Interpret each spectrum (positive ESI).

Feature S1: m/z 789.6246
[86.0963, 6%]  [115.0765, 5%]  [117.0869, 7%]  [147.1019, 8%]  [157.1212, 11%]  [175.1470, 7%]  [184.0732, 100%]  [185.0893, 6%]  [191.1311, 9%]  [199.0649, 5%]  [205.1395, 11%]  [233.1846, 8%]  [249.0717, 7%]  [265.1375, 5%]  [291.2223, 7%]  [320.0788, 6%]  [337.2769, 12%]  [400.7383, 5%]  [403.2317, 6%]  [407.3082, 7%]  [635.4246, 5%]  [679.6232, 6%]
Low-mass fragments fit 147.1019 C7H15O3+, 86.0963 C5H12N+. RT 9.4 min.

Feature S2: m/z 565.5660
[145.9033, 4%]  [256.2652, 4%]  [281.2926, 7%]  [282.2789, 100%](C18H36NO+)  [283.2798, 28%]  [299.3006, 17%]  [309.3255, 9%](C20H41N2+)  [310.3093, 71%](C20H40NO+)  [311.3106, 16%]  [327.3367, 5%](C20H43N2O+)  [406.1490, 4%]
[M+H]+ of C36H72N2O2; probably N-[2-(hexadecanoylamino)ethyl]octadecanamide, CCCCCCCCCCCCCCCCCC(=O)NCCNC(=O)CCCCCCCCCCCCCCC or a near isomer. Class: Fatty Acyls. A better scan would help confirm this. RT 10.0 min.
Candidates for C36H72N2O2 [M+H]+, with the chance of each: N-[2-(hexadecanoylamino)ethyl]octadecanamide, CCCCCCCCCCCCCCCCCC(=O)NCCNC(=O)CCCCCCCCCCCCCCC: 73% | not listed: 27%

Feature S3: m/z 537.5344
[281.2964, 13%](C18H37N2+)  [282.2790, 100%](C18H36NO+)  [283.2834, 23%]  [299.3083, 6%]
[M+H]+ of C34H68N2O2; a weak lead is N-[2-(hexadecanoylamino)ethyl]hexadecanamide, CCCCCCCCCCCCCCCC(=O)NCCNC(=O)CCCCCCCCCCCCCCC or something close to it. Class: Fatty Acyls. RT 10.2 min.
Candidates for C34H68N2O2 [M+H]+, with the chance of each: N-[2-(hexadecanoylamino)ethyl]hexadecanamide, CCCCCCCCCCCCCCCC(=O)NCCNC(=O)CCCCCCCCCCCCCCC: 67% | not listed: 33%

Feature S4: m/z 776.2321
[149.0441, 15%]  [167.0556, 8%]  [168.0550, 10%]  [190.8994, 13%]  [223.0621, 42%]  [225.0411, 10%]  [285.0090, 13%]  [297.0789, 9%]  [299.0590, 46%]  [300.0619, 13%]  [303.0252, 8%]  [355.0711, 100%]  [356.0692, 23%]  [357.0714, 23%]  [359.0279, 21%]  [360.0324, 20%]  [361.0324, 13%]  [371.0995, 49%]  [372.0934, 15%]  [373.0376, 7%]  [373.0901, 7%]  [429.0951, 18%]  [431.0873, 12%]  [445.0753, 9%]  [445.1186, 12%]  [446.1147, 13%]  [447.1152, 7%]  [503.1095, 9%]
Likely siloxane background ion. RT 10.2 min.

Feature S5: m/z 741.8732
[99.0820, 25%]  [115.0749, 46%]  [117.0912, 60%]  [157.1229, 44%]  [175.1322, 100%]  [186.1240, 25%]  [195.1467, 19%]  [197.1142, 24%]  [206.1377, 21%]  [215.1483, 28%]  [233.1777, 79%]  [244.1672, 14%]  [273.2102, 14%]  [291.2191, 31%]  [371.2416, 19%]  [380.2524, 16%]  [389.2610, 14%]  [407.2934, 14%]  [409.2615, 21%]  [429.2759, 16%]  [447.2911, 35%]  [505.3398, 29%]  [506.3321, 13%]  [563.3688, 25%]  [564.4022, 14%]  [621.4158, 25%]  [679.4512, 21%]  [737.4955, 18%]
Low-mass fragments fit 157.1229 C9H17O2+, 117.0912 C6H13O2+. RT 10.5 min.

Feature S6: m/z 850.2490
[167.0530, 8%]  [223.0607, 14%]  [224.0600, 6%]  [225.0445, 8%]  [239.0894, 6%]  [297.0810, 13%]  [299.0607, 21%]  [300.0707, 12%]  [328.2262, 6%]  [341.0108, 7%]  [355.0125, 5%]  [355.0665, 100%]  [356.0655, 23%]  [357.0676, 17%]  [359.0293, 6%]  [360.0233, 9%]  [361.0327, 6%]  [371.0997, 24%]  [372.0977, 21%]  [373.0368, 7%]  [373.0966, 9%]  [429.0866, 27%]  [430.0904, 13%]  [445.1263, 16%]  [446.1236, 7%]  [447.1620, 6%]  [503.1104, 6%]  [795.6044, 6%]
Likely siloxane background ion. RT 10.7 min.

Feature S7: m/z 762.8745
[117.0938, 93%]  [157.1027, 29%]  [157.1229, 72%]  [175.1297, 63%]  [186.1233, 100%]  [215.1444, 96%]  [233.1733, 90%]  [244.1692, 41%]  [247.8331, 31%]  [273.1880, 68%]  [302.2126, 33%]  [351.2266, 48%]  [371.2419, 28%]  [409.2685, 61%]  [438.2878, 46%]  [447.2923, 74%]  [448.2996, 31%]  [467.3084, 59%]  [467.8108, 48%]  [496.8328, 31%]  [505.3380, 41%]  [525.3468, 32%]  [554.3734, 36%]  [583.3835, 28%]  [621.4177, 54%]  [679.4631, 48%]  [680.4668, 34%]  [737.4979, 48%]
Low-mass fragments fit 157.1229 C9H17O2+. RT 11.7 min.

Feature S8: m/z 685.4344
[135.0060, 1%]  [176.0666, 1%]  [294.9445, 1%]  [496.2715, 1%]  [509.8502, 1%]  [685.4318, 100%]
Ion formula probably C42H63NaO4P+. Another ion of the same compound would help confirm this. RT 11.8 min.

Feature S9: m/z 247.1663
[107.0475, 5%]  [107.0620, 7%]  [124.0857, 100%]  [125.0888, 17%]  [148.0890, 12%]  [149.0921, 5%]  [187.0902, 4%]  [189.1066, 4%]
Ion formula probably C12H19N6+. The call may need more than this one scan. RT 13.4 min.

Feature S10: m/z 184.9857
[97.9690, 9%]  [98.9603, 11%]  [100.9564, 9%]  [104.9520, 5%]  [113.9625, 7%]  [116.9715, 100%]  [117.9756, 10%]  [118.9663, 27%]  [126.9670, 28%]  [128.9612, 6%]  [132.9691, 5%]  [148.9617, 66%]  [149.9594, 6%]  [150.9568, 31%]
Likely inorganic or metal-containing ion. RT 13.6 min.

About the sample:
MS platform: maXis
This injection: run type: blank; method: maXis qTOF, LC-MS/MS
Study: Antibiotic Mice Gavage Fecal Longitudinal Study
